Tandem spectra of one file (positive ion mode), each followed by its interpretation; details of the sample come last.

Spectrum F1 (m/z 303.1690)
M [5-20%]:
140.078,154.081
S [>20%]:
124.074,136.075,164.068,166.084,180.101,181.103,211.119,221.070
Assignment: Ion formula probably C17H23N2O3+. This scan alone may not settle the call. Observed at 320 s.

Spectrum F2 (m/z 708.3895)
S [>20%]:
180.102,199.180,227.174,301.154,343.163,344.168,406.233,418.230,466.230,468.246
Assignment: Formula: undetermined. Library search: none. Observed at 330 s.

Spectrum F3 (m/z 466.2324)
M [5-20%]:
124.077,166.085 [C9H12NO2+],337.250,344.172,406.209 [C24H28N3O3+ loss of C2H4O2],464.306
S [>20%]:
180.100 [C10H14NO2+],299.137 [C17H19N2O3+ loss of C9H13NO2],300.141,466.231 [C26H32N3O5+ precursor]
Assignment: Ion formula probably C26H32N3O5+. Possibly formed in the source. Estimated probability 0.52. Observed at 333 s.

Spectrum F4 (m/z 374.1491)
M [5-20%]:
124.074,166.085 [C9H12NO2+],180.100,231.054,243.057,314.125,358.147
S [>20%]:
356.140 [C22H18N3O2+ loss of H2O],357.143,374.149 [C22H20N3O3+ precursor]
Assignment: Ion formula probably C22H20N3O3+. Estimated probability 0.57. Observed at 324 s.

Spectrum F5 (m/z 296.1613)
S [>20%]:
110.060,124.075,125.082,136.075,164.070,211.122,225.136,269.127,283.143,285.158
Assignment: Low-mass fragments fit 125.082 C5H9N4+. Formula: undetermined. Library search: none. Observed at 322 s.

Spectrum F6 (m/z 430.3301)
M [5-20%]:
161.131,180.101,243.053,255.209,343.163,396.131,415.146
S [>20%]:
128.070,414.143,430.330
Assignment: Ion formula probably C27H44NO3+. This scan alone may not settle the call. Observed at 326 s.

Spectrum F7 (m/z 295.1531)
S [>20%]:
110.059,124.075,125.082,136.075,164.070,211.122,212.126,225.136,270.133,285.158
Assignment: Formula: undetermined. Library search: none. Observed at 327 s.

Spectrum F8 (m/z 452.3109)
M [5-20%]:
157.075 [C10H9N2+],166.086 [C9H12NO2+],344.169,407.308
S [>20%]:
110.071 [C5H8N3+],156.076 [C6H10N3O2+],180.102 [C10H14NO2+],343.165,406.303 [C23H40N3O3+ loss of CH2O2],452.312 [C24H42N3O5+ precursor]
Assignment: C24H42N3O5+; most likely C24H41N3O5 as [M+H]+. No structure assigned. Estimated probability 0.80. Observed at 340 s.
Possible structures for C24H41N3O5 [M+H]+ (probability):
  O=C(O)CCCCCCCCCCCCCCCCC(=O)NC(Cc1cnc[nH]1)C(=O)O (in silico), p=13%
  other, p=87%

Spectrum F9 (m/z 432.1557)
W [<5%]:
180.102,231.056 [C12H8FN2O2+],416.150
M [5-20%]:
243.055 [C13H8FN2O2+ loss of C8H15NO4],370.155 [C20H21FN3O3+ loss of CH2O3],396.134 [C21H19FN3O4+ loss of 2 H2O],397.139
S [>20%]:
414.145 [C21H21FN3O5+ loss of H2O],415.148,432.155 [C21H23FN3O6+ precursor]
Assignment: Tentatively O=C(O)CCC(=O)N1CCN(c2cc3c(cc2F)c(=O)c(C(=O)O)cn3C2CC2)CC1 (C21H22FN3O6, [M+H]+). Likely class: Quinolines and derivatives. Estimated probability 0.68. Observed at 317 s.
Possible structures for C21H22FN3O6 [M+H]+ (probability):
  O=C(O)CCC(=O)N1CCN(c2cc3c(cc2F)c(=O)c(C(=O)O)cn3C2CC2)CC1, p=68%
  other, p=32%

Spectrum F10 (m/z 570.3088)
S [>20%]:
296.125 [C15H20O6+•],353.177 [C19H29O4S+],394.310 [C27H40NO+ loss of C2H8O7S],412.320 [C27H42NO2+ loss of C2H6O6S],413.321,430.330 [C27H44NO3+ loss of C2H4O5S],463.250 [C26H39O5S+ loss of C3H9NO3],510.288 [C27H44NO6S+ loss of C2H4O2],511.290,570.308 [C29H48NO8S+ precursor]
Assignment: C29H48NO8S+; most likely C29H47NO8S as [M+H]+. No structure assigned. Likely class: Steroids and steroid derivatives. Estimated probability 0.90. Observed at 337 s.

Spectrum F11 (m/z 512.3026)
S [>20%]:
124.076 [C7H10NO+],166.085 [C9H12NO2+],180.101 [C10H14NO2+],181.102,303.169,396.325,414.337 [C27H44NO2+ loss of H2O4S],415.337,432.345 [C27H46NO3+ loss of SO3],512.300 [C27H46NO6S+ precursor]
Assignment: Ion formula probably C27H46NO6S+. Estimated probability 0.79. Observed at 319 s.

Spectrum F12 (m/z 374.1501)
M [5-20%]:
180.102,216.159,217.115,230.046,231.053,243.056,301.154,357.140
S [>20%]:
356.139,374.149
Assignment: Neutral losses: H2O to 356.139. Formula: undetermined. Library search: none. Observed at 330 s.

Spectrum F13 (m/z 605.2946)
S [>20%]:
166.085,180.102 [C10H14NO2+],301.154 [C17H21N2O3+],306.180 [C16H24N3O3+],318.179 [C17H24N3O3+],343.163 [C19H23N2O4+],462.200 [C26H28N3O5+ loss of C7H13NO2],463.209,464.215 [C26H30N3O5+ loss of C7H11NO2],465.219
Assignment: C33H41N4O7+; most likely C33H40N4O7 as [M+H]+. No structure assigned. Likely class: Tetrapyrroles and derivatives. Estimated probability 0.82. Observed at 321 s.

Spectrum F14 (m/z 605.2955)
S [>20%]:
180.101 [C10H14NO2+],301.153 [C17H21N2O3+],360.204 [C23H26N3O+],390.181 [C23H24N3O3+],404.194 [C24H26N3O3+],462.202 [C26H28N3O5+ loss of C7H13NO2],463.208,464.215 [C26H30N3O5+ loss of C7H11NO2],465.222,587.284 [C33H39N4O6+ loss of H2O]
Assignment: C33H41N4O7+; most likely C33H40N4O7 as [M+H]+. No structure assigned. Likely class: Tetrapyrroles and derivatives. Estimated probability 0.85. Observed at 342 s.

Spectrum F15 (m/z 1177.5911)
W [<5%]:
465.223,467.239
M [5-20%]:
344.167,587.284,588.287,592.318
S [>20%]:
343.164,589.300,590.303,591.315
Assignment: Ion formula C66H81N8O12+; adduct and structure open. This ion alone may not settle the call. Much of the strong signal is not assigned to this ion. Observed at 325 s.

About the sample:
Organisms in the study include: Homo sapiens, Rattus norvegicus
Acquired on: maXis
Preparation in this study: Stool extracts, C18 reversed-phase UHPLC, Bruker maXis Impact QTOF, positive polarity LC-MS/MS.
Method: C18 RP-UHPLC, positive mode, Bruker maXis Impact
Material: stool
Title: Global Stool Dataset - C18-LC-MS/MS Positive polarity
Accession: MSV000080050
